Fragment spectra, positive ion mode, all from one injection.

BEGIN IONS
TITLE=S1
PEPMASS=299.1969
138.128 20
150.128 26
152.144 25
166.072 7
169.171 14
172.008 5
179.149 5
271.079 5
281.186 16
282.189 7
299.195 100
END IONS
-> Precursor loses H2O to 281.186. Fragments with one fitting formula: 150.128 C10H16N+, 138.128 C9H16N+. Formula: undetermined. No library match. Observed at 1.5 min.

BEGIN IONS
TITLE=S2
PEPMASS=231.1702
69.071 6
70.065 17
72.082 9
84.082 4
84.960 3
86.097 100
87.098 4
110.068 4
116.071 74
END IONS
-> [M+H]+ of C11H22N2O3; a weak lead is H-Ile-Val-OH, CCC(C)C(N)C(=O)NC(C(=O)O)C(C)C or something close to it. Observed at 3.0 min.
Fragment ions: 69.071 C5H9+ (C6H14N2O3 lost); 70.065 C4H8N+ (C7H15NO3 lost); 84.082 C5H10N+ (C6H13NO3 lost); 86.097 C5H12N+ (C6H11NO3 lost); 116.071 C5H10NO2+ (C6H13NO lost)
Candidates for C11H22N2O3 [M+H]+, with the chance of each: H-Ile-Val-OH, CCC(C)C(N)C(=O)NC(C(=O)O)C(C)C: 11%; Leucylvaline, CC(C)CC(N)C(=O)NC(C(=O)O)C(C)C: 9%; not listed: 80%

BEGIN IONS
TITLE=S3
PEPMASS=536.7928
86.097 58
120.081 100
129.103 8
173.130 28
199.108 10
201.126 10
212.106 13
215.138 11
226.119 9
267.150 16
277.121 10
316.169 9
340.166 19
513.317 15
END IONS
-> Fragments with one fitting formula: 120.081 C8H10N+, 86.097 C5H12N+. Possible markers: 120.081 (phenylalanine immonium), 86.097 (leucine or isoleucine immonium). Formula: undetermined. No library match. Observed at 3.8 min.

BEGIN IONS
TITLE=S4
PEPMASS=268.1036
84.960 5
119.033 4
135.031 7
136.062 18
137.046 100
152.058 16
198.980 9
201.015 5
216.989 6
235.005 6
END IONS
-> Ion C10H14N5O4+, likely [M+H]+ of C10H13N5O4; structure open. Likely class: Purine nucleosides. This scan alone may not settle the call. Observed at 0.8 min.
Fragment ions: 119.033 C4H7O4+ (C6H7N5 lost); 136.062 C5H6N5+ (C5H8O4 lost); 137.046 C5H5N4O+ (C5H9NO3 lost); 152.058 C7H8N2O2+•
Candidates for C10H13N5O4 [M+H]+, with the chance of each: Adenosine, Nc1ncnc2c1ncn2C1OC(CO)C(O)C1O: 31%; not listed: 69%

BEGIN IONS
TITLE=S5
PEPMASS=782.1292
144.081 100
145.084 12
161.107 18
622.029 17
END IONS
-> Fragments with one fitting formula: 161.107 C10H13N2+, 144.081 C10H10N+. Formula: undetermined. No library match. Observed at 3.0 min.

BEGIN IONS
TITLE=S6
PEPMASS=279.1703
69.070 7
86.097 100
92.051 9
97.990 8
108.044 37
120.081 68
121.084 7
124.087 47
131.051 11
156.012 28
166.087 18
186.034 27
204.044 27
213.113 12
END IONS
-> [M+H]+ of C15H22N2O3; a weak lead is H-Ile-Phe, CCC(C)C(N)C(=O)NC(Cc1ccccc1)C(=O)O or something close to it. Likely class: Carboxylic acids and derivatives. Observed at 3.6 min.
Fragment ions: 69.070 C5H9+; 86.097 C5H12N+ (C10H11NO3 lost); 108.044 C6H6NO+ (C9H17NO2 lost); 120.081 C8H10N+ (C7H13NO3 lost); 166.087 C9H12NO2+ (C6H11NO lost)
Candidates for C15H22N2O3 [M+H]+, with the chance of each: H-Ile-Phe, CCC(C)C(N)C(=O)NC(Cc1ccccc1)C(=O)O: 27%; H-Leu-Phe-OH, CC(C)CC(N)C(=O)NC(Cc1ccccc1)C(=O)O: 7%; not listed: 66%

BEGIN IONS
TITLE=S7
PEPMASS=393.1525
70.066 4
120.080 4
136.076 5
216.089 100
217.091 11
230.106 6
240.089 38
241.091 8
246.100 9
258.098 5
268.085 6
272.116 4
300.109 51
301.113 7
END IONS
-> Tentatively COC(=O)NC(C(=O)OC)C(O)Cc1c(C)nc2n(C)c3nc[nH]c3c(=O)n12 (C16H20N6O6, [M+H]+). Likely class: Carboxylic acids and derivatives. Observed at 3.5 min.
Fragment ions: 136.076 C8H10NO+; 216.089 C10H10N5O+ (C6H11NO5 lost); 240.089 C12H10N5O+ (C4H11NO5 lost); 300.109 C14H14N5O3+ (C2H7NO3 lost)
Candidates for C16H20N6O6 [M+H]+, with the chance of each: COC(=O)NC(C(=O)OC)C(O)Cc1c(C)nc2n(C)c3nc[nH]c3c(=O)n12: 65%; COC(=O)NC(CC(O)c1c(C)nc2n(C)c3nc[nH]c3c(=O)n12)C(=O)OC (in silico): 3%; not listed: 32%

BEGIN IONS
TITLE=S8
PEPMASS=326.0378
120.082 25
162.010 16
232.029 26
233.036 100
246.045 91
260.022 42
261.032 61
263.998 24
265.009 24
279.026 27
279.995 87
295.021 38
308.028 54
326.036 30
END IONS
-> [M+H]+ of C11H11N5O3S2, probably Urothion, CSc1c(C(O)CO)sc2nc3nc(N)[nH]c(=O)c3nc12. Observed at 3.2 min.
Fragment ions: 232.029 C9H6N5OS+ (C2H6O2S lost); 233.036 C9H7N5OS+•; 246.045 C10H8N5OS+ (CH4O2S lost); 261.032 C10H7N5O2S+•; 265.009 C9H7N5OS2+•; 279.995 C9H6N5O2S2+ (C2H6O lost); 308.028 C11H10N5O2S2+ (H2O lost); 326.036 C11H12N5O3S2+ (precursor)
Candidates for C11H11N5O3S2 [M+H]+, with the chance of each: Urothion, CSc1c(C(O)CO)sc2nc3nc(N)[nH]c(=O)c3nc12: 77%; not listed: 23%

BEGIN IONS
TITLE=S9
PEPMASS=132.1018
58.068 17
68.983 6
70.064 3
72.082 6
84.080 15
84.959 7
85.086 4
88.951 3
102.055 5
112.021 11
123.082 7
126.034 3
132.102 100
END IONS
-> Ion C6H14NO2+, likely [M+H]+ of C6H13NO2; structure open. Observed at 0.3 min.

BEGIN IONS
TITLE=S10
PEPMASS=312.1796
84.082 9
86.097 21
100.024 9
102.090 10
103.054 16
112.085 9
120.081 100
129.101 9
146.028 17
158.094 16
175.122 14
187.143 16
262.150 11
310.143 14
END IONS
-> Fragments with one fitting formula: 120.081 C8H10N+, 103.054 C8H7+, 86.097 C5H12N+. Possible markers: 120.081 (phenylalanine immonium), 86.097 (leucine or isoleucine immonium). Tentative formulas, best first: C16H26NO5+ (42% of fragment height). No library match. Observed at 3.3 min.

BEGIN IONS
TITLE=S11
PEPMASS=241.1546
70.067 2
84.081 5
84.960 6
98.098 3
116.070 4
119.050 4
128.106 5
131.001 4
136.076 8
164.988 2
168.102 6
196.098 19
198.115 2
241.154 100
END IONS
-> Best ion formula, uncertain: C12H21N2O3+. Observed at 0.8 min.
Fragment ions: 84.081 C5H10N+ (C7H11NO3 lost); 116.070 C5H10NO2+ (C7H11NO lost); 128.106 C7H14NO+ (C5H7NO2 lost); 136.076 C8H10NO+ (C4H11NO2 lost); 168.102 C9H14NO2+ (C3H7NO lost); 196.098 C10H14NO3+ (C2H7N lost); 241.154 C12H21N2O3+ (precursor)

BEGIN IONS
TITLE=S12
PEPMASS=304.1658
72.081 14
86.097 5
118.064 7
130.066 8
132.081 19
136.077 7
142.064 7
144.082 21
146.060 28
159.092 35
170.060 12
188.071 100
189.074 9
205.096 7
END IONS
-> [M+H]+ of C16H21N3O3; a weak lead is Val-trp, CC(C)C(N)C(=O)NC(Cc1c[nH]c2ccccc12)C(=O)O or something close to it. Likely class: Carboxylic acids and derivatives. Observed at 3.4 min.
Fragment ions: 72.081 C4H10N+; 86.097 C5H12N+; 118.064 C8H8N+ (C8H14N2O3 lost); 132.081 C9H10N+ (C7H12N2O3 lost); 146.060 C9H8NO+ (C7H14N2O2 lost); 159.092 C10H11N2+ (C6H11NO3 lost); 170.060 C11H8NO+ (C5H14N2O2 lost); 188.071 C11H10NO2+ (C5H12N2O lost); 205.096 C11H13N2O2+ (C5H9NO lost)
Candidates for C16H21N3O3 [M+H]+, with the chance of each: Val-trp, CC(C)C(N)C(=O)NC(Cc1c[nH]c2ccccc12)C(=O)O: 62%; 2-(2-aminopentanoylamino)-3-(1H-indol-3-yl)propanoic acid, CCCC(N)C(=O)NC(Cc1c[nH]c2ccccc12)C(=O)O: 7%; tryptophylvaline, CC(C)C(NC(=O)C(N)Cc1c[nH]c2ccccc12)C(=O)O: 4%; not listed: 27%

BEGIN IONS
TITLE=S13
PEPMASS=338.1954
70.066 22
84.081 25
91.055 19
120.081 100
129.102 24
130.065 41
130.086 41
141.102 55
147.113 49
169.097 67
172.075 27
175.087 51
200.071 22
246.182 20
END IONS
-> Fragments with one fitting formula: 147.113 C6H15N2O2+, 141.102 C7H13N2O+, 130.065 C9H8N+, 129.102 C6H13N2O+, 120.081 C8H10N+, 91.055 C7H7+, 84.081 C5H10N+, 70.066 C4H8N+. Possible markers: 130.065 (indole methylene), 120.081 (phenylalanine immonium), 91.055 (benzyl or tropylium). Formula: undetermined. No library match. Observed at 3.4 min.

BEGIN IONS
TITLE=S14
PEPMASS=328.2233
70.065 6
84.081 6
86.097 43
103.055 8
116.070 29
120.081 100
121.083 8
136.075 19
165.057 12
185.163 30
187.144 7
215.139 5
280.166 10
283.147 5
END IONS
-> [M+H]+ of C16H29N3O4; a weak lead is Leu-Val-Pro, CC(C)CC(N)C(=O)NC(C(=O)N1CCCC1C(=O)O)C(C)C or something close to it. Likely class: Carboxylic acids and derivatives. Observed at 3.3 min.
Fragment ions: 70.065 C4H8N+; 84.081 C5H10N+; 86.097 C5H12N+; 116.070 C5H10NO2+; 120.081 C8H10N+; 136.075 C8H10NO+ (C8H20N2O3 lost); 165.057 C12H7N+•; 187.144 C9H19N2O2+ (C7H11NO2 lost); 215.139 C10H19N2O3+ (C6H11NO lost); 280.166 C14H22N3O3+ (C2H8O lost)
Candidates for C16H29N3O4 [M+H]+, with the chance of each: Val-Ile-Pro, CCC(C)C(NC(=O)C(N)C(C)C)C(=O)N1CCCC1C(=O)O: 15%; Val-Leu-Pro, CC(C)CC(NC(=O)C(N)C(C)C)C(=O)N1CCCC1C(=O)O: 14%; Leu-Val-Pro, CC(C)CC(N)C(=O)NC(C(=O)N1CCCC1C(=O)O)C(C)C: 8%; Ile-Val-Pro, CCC(C)C(N)C(=O)NC(C(=O)N1CCCC1C(=O)O)C(C)C: 5%; not listed: 58%

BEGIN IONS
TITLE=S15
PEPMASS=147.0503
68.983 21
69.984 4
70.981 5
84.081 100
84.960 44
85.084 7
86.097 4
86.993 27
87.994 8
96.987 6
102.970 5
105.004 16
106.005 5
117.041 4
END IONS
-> Precursor loses C3H6 to 105.004. Formula: undetermined. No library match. Observed at 0.2 min.

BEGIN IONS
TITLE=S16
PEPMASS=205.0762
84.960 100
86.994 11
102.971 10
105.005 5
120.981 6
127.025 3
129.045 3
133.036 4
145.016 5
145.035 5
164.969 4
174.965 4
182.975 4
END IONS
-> Likely inorganic or metal-containing ion. This scan alone may not settle the call. Observed at 0.2 min.

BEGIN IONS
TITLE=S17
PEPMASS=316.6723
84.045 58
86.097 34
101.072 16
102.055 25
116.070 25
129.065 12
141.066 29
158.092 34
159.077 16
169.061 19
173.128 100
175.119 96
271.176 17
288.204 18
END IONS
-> Fragments with one fitting formula: 116.070 C5H10NO2+, 102.055 C4H8NO2+, 101.072 C4H9N2O+, 84.045 C4H6NO+. Possible markers: 84.045 (glutamate or glutamine fragment). Formula: undetermined. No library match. Observed at 3.0 min.

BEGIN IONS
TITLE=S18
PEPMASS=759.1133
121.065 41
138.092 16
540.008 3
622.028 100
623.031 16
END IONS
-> Fragments with one fitting formula: 138.092 C8H12NO+, 121.065 C8H9O+. Formula: undetermined. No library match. Observed at 0.6 min.

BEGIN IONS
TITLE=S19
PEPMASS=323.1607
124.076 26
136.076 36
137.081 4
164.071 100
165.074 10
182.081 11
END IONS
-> Best ion formula, uncertain: C16H23N2O5+. Observed at 3.8 min.
Fragment ions: 124.076 C7H10NO+ (C9H13NO4 lost); 136.076 C8H10NO+ (C8H13NO4 lost); 164.071 C9H10NO2+ (C7H13NO3 lost); 182.081 C9H12NO3+ (C7H11NO2 lost)

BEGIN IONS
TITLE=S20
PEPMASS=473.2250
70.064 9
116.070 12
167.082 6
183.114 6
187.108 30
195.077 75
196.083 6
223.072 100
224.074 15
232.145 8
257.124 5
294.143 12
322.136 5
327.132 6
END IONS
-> Best ion formula, uncertain: C20H33N4O9+. This ion alone may not settle the call. Observed at 3.1 min.
Fragment ions: 70.064 C4H8N+; 116.070 C5H10NO2+; 167.082 C8H11N2O2+; 187.108 C8H15N2O3+; 195.077 C9H11N2O3+; 232.145 C13H18N3O+; 257.124 C10H17N4O4+

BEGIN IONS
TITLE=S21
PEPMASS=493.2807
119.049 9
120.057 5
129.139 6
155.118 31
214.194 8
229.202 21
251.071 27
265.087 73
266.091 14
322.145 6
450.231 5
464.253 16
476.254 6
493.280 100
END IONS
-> [M+H]+ of C28H36N4O4; a weak lead is O=C1C2c3cc(ccc3OC2c2ccc(O)cc2)C2CC(O)=NCCCN1CCCCNCCCN2 or something close to it. Likely class: 2-arylbenzofuran flavonoids. Observed at 3.6 min.
Fragment ions: 119.049 C8H7O+; 129.139 C7H17N2+; 155.118 C8H15N2O+; 229.202 C11H25N4O+; 251.071 C16H11O3+; 265.087 C17H13O3+; 464.253 C27H34N3O4+ (CH3N lost); 476.254 C28H34N3O4+ (NH3 lost); 493.280 C28H37N4O4+ (precursor)
Candidates for C28H36N4O4 [M+H]+, with the chance of each: O=C1C2c3cc(ccc3OC2c2ccc(O)cc2)C2CC(O)=NCCCN1CCCCNCCCN2: 35%; O=C1CC2NCCCNCCCCN(CCCN1)C(=O)C=Cc1ccc(O)c(c1)Oc1ccc2cc1: 12%; O=C1CC2NCCCNCCCCN(CCCN1)C(=O)C1c3c(cccc32)OC1c1ccc(O)cc1: 11%; O=C1CC2NCCCCNCCCN(CCCN1)C(=O)C1c3cc2ccc3OC1c1ccc(O)cc1: 6%; not listed: 36%

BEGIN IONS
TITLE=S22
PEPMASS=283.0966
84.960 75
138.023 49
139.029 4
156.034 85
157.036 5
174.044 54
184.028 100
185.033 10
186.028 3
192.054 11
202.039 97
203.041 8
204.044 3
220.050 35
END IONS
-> Likely calcium adduct ion: CaC11H19N2O4+. Observed at 1.3 min.

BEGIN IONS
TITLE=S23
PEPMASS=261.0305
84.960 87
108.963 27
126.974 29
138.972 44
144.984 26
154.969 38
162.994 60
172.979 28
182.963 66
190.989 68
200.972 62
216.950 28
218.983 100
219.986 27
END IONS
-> Likely inorganic or metal-containing ion. This scan alone may not settle the call. Observed at 0.2 min.

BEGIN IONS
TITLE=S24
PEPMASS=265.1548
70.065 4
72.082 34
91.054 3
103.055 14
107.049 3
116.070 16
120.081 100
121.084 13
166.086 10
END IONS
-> Ion C14H21N2O3+, likely [M+H]+ of C14H20N2O3; structure open. Observed at 3.3 min.
Fragment ions: 70.065 C4H8N+ (C10H13NO3 lost); 72.082 C4H10N+ (C10H11NO3 lost); 103.055 C8H7+ (C6H14N2O3 lost); 116.070 C5H10NO2+ (C9H11NO lost); 120.081 C8H10N+ (C6H11NO3 lost); 166.086 C9H12NO2+ (C5H9NO lost)
Candidates for C14H20N2O3 [M+H]+, with the chance of each: Valylphenylalanine, CC(C)C(N)C(=O)NC(Cc1ccccc1)C(=O)O: 10%; not listed: 90%

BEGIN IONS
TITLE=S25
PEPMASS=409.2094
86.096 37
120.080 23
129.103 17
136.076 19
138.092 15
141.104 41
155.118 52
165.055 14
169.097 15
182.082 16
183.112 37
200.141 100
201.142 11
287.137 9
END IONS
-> [M+H]+ of C19H28N4O6; a weak lead is Asn-Leu-Tyr, CC(C)CC(NC(=O)C(N)CC(N)=O)C(=O)NC(Cc1ccc(O)cc1)C(=O)O or something close to it. Likely class: Polypeptides. Observed at 3.4 min.
Fragment ions: 86.096 C5H12N+; 120.080 C8H10N+; 129.103 C6H13N2O+; 136.076 C8H10NO+; 138.092 C8H12NO+; 155.118 C8H15N2O+; 165.055 C9H9O3+; 169.097 C8H13N2O2+; 182.082 C9H12NO3+; 183.112 C9H15N2O2+
Candidates for C19H28N4O6 [M+H]+, with the chance of each: Asn-Leu-Tyr, CC(C)CC(NC(=O)C(N)CC(N)=O)C(=O)NC(Cc1ccc(O)cc1)C(=O)O: 42%; Asn-Ile-Tyr, CCC(C)C(NC(=O)C(N)CC(N)=O)C(=O)NC(Cc1ccc(O)cc1)C(=O)O: 10%; not listed: 48%

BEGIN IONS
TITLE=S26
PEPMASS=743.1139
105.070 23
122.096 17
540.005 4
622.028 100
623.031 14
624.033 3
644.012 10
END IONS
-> Fragments with one fitting formula: 122.096 C8H12N+, 105.070 C8H9+. Formula: undetermined. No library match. Observed at 1.5 min.

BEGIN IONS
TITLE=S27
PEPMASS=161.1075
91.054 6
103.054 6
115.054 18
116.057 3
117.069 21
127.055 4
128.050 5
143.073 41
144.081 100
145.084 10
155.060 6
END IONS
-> [M+H]+ of C10H12N2, probably Tryptamine, NCCc1c[nH]c2ccccc12. Observed at 3.0 min.
Fragment ions: 91.054 C7H7+ (C3H6N2 lost); 103.054 C8H7+ (C2H6N2 lost); 115.054 C9H7+ (CH6N2 lost); 143.073 C10H9N+•; 144.081 C10H10N+ (NH3 lost)
Candidates for C10H12N2 [M+H]+, with the chance of each: Tryptamine, NCCc1c[nH]c2ccccc12: 83%; not listed: 17%

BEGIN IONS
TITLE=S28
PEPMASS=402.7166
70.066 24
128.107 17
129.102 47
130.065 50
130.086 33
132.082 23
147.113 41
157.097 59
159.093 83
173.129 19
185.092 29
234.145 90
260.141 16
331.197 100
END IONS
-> Fragments with one fitting formula: 173.129 C8H17N2O2+, 157.097 C7H13N2O2+, 147.113 C6H15N2O2+, 130.086 C6H12NO2+, 130.065 C9H8N+, 129.102 C6H13N2O+. Possible markers: 130.065 (indole methylene). Formula: undetermined. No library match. Observed at 3.3 min.

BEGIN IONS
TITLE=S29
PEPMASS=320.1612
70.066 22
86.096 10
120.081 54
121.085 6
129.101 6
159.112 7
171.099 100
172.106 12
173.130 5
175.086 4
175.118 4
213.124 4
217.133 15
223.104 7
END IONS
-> Composition C16H22N3O4+; not identified further. Observed at 3.4 min.

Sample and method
Sample origin: Acinonyx jubatus
MS platform: maXis
Health: healthy
Material: feces
Time: DAY 14
Treatment: diet change to new meat diet
Method: C18 positive ESI maXis
Dataset: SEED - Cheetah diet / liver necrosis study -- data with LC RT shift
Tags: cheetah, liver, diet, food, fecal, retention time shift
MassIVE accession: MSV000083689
